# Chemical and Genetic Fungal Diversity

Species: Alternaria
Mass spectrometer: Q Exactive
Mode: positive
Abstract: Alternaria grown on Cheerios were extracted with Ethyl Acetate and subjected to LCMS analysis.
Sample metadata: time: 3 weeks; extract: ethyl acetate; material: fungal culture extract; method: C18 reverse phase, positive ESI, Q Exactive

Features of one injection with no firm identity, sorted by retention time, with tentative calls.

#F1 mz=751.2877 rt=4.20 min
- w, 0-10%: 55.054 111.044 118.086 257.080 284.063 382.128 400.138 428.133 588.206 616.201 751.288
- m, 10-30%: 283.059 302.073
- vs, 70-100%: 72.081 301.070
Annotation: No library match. No formula scored well. Fragments with one fitting formula: 111.044 C6H7O2+, 72.081 C4H10N+, 55.054 C4H7+.

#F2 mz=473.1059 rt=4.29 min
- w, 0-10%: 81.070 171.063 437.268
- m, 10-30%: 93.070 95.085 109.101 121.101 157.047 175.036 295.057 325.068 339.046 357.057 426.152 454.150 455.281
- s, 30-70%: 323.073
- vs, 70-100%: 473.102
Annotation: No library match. Ranked ion formulas (unconfirmed): C21H22NaO11+ (78% of fragment height). Fragments with one fitting formula: 121.101 C9H13+, 95.085 C7H11+, 93.070 C7H9+.

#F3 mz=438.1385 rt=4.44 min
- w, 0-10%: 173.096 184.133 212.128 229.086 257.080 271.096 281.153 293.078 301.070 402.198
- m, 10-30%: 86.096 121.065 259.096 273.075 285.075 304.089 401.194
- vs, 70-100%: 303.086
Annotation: Ion formula probably C20H24NO10+.

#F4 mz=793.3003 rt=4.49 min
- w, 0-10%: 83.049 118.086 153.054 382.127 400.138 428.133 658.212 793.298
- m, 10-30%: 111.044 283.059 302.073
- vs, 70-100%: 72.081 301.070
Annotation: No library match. No formula scored well. Fragments with one fitting formula: 153.054 C8H9O3+, 111.044 C6H7O2+, 72.081 C4H10N+.

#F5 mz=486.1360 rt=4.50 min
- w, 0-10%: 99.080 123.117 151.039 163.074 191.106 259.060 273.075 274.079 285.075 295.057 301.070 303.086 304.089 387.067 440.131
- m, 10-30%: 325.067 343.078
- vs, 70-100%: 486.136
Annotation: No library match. No formula scored well. Mass differences fit CH2O2 to 440.131. Fragments with one fitting formula: 123.117 C9H15+, 99.080 C6H11O+.

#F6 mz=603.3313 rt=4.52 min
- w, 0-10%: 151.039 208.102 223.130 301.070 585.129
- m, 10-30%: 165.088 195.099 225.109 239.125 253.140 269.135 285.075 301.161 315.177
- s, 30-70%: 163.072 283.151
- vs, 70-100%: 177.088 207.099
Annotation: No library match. No formula scored well.

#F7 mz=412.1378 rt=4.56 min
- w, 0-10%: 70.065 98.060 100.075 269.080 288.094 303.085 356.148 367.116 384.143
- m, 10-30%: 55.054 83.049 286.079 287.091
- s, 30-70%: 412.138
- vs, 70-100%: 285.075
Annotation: Ion formula probably C22H22NO7+.

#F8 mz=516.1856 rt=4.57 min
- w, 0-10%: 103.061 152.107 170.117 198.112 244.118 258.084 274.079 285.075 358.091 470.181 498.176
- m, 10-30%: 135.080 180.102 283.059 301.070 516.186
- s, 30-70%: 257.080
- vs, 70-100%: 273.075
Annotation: Ion formula probably C26H30NO10+.
Chance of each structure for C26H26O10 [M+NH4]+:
  0.31 Phylloflavan, O=C(CC(O)CCc1ccc(O)c(O)c1)OC1Cc2c(O)cc(O)cc2OC1c1ccc(O)c(O)c1
  0.69 something else

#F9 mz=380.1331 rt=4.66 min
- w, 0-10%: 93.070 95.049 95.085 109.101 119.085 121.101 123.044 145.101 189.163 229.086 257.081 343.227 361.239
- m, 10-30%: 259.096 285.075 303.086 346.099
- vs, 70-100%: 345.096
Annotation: Ion formula probably C18H22NO8+.

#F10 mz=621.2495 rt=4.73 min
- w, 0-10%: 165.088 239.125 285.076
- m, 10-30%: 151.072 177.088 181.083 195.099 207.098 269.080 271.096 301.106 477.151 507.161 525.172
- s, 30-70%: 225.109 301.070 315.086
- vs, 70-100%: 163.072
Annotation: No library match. Ranked ion formulas (unconfirmed): C29H42NaO13+ (96% of fragment height).

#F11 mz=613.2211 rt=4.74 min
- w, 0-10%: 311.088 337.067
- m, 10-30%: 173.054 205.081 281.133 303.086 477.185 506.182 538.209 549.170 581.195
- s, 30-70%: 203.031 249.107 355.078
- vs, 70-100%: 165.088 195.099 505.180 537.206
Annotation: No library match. No formula scored well. Mass differences fit CH4O to 581.195.

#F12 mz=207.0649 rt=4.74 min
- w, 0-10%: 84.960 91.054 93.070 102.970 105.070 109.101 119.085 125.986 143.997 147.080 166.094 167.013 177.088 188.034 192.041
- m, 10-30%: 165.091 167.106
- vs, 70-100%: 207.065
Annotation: Ion formula probably C11H11O4+. May be an in-source fragment.

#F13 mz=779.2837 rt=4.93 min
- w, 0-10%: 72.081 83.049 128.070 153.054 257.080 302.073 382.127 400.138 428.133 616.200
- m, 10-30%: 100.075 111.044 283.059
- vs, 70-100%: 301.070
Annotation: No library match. No formula scored well. Fragments with one fitting formula: 153.054 C8H9O3+, 111.044 C6H7O2+, 100.075 C5H10NO+.

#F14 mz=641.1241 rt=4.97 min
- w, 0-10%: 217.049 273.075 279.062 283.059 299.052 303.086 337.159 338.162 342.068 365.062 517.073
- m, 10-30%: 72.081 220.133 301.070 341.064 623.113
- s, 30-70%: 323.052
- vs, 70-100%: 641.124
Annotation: Ion formula probably C32H26NaO13+. Another ion of the same compound would help confirm this.

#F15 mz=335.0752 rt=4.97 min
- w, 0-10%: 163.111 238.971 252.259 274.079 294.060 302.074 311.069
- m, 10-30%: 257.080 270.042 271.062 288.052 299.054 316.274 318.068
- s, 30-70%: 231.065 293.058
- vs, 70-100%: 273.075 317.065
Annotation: C16H15O8+; most likely C16H14O8 as [M+H]+. No structure assigned.

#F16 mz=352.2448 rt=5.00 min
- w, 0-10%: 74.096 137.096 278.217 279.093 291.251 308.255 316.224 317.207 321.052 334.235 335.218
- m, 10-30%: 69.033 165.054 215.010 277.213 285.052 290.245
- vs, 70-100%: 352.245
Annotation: C18H35NNaO4+; most likely C18H35NO4 as [M+Na]+. No structure assigned.

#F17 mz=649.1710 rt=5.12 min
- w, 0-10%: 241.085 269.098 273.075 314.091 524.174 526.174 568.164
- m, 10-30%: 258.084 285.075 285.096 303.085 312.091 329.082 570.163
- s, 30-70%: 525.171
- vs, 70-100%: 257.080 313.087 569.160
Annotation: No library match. Ranked ion formulas (unconfirmed): C25H33N2O18+ (94% of fragment height).

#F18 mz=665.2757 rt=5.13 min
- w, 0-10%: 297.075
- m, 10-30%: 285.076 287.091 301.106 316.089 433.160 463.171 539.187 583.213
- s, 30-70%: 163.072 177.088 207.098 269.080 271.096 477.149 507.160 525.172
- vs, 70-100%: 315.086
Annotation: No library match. No formula scored well.

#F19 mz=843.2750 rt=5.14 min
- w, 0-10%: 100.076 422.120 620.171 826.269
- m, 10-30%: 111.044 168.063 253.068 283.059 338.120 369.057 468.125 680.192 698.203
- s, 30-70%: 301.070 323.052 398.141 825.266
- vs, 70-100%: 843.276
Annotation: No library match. No formula scored well. Mass differences fit H2O to 825.266. Fragments with one fitting formula: 111.044 C6H7O2+, 100.076 C5H10NO+.

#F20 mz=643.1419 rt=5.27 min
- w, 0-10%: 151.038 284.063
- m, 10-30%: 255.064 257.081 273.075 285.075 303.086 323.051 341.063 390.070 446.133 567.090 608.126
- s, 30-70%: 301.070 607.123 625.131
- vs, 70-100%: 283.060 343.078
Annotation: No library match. No formula scored well. Mass differences fit H2O to 625.131, 2 H2O to 607.123.

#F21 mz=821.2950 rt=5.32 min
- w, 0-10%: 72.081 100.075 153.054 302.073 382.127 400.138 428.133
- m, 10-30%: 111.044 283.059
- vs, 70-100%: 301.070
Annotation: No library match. No formula scored well. Fragments with one fitting formula: 153.054 C8H9O3+, 111.044 C6H7O2+, 100.075 C5H10NO+.

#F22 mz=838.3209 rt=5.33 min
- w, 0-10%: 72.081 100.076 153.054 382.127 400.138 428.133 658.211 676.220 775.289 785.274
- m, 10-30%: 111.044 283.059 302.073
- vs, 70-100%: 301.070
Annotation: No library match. No formula scored well. Fragments with one fitting formula: 153.054 C8H9O3+, 111.044 C6H7O2+, 100.076 C5H10NO+.

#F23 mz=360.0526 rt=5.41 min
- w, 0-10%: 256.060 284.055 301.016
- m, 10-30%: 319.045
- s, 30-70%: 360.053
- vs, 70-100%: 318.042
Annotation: C17H14NO6S+; most likely C17H13NO6S as [M+H]+. No structure assigned.

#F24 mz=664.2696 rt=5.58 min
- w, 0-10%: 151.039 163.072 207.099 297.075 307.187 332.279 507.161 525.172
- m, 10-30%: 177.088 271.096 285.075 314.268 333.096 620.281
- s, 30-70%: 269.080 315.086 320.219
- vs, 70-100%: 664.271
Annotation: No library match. Ranked ion formulas (unconfirmed): C27H48NNaO14P+ (100% of fragment height). Mass differences fit CO2 to 620.281.

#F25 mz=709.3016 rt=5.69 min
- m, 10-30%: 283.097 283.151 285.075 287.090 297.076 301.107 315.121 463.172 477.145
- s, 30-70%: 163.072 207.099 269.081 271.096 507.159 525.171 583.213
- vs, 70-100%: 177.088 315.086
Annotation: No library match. No formula scored well.
